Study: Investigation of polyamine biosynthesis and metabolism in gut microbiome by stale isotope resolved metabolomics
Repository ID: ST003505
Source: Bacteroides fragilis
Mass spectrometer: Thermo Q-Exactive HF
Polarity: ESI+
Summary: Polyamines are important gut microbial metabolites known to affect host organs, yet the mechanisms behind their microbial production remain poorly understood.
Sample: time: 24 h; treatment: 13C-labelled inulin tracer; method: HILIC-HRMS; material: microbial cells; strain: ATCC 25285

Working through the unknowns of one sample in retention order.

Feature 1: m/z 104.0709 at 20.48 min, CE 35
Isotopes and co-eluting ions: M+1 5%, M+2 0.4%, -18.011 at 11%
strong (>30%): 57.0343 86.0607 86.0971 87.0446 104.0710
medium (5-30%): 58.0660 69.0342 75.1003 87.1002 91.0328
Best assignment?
[M+H]+ of C4H9NO2, probably gamma-Aminobutyric acid, NCCCC(=O)O. Likely class: Carboxylic acids and derivatives.
Structure candidates for C4H9NO2 [M+H]+, most likely first: gamma-Aminobutyric acid, NCCCC(=O)O, p=81%; none of these, p=19%
Peak assignments: 104.0710 C4H10NO2+ precursor; 87.0446 C4H7O2+; 86.0607 C4H8NO+; 69.0342 C4H5O+; 58.0660 C3H8N+; 57.0343 C3H5O+

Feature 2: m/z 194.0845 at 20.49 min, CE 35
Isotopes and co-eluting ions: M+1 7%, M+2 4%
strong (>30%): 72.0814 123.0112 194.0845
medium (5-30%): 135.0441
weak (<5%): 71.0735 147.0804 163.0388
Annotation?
Tentatively 3-[2-hydroxypropyl(methyl)amino]propane-1-sulfonic acid, CC(O)CN(C)CCCS(=O)(=O)O or a related isomer (C7H17NO4S, [M+H-H2O]+).
Structure candidates for C7H17NO4S [M+H-H2O]+, most likely first: 3-[2-hydroxypropyl(methyl)amino]propane-1-sulfonic acid, CC(O)CN(C)CCCS(=O)(=O)O, p=27%; C[N+](C)(CCO)CCCS(=O)(=O)[O-], p=3%; none of these, p=70%
Peak assignments: 194.0845 C7H16NO3S+ precursor; 123.0112 C3H7O3S+; 72.0814 C4H10N+

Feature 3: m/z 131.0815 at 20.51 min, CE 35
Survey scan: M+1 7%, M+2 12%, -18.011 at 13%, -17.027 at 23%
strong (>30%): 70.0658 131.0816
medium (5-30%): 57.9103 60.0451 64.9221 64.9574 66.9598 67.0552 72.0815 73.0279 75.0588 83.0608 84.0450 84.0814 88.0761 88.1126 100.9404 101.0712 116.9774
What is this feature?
Best ion formula, uncertain: C5H11N2O2+.
Structure candidates for C5H10N2O2 [M+H]+, most likely first: 1-(hydroxymethyl)-1-prop-2-enylurea, C=CCN(CO)C(N)=O, p=13%; 3-hydroxy-2,5-dimethylimidazolidin-4-one, CC1NC(C)N(O)C1=O, p=5%; 4-hydroxybut-1-enylurea, NC(=O)NC=CCCO, p=3%; none of these, p=79%
Peak assignments: 131.0816 C5H11N2O2+ precursor; 101.0712 C4H9N2O+; 88.0761 C4H10NO+; 84.0450 C4H6NO+; 83.0608 C4H7N2+; 73.0279 C3H5O2+; 72.0815 C4H10N+; 70.0658 C4H8N+; 60.0451 C2H6NO+
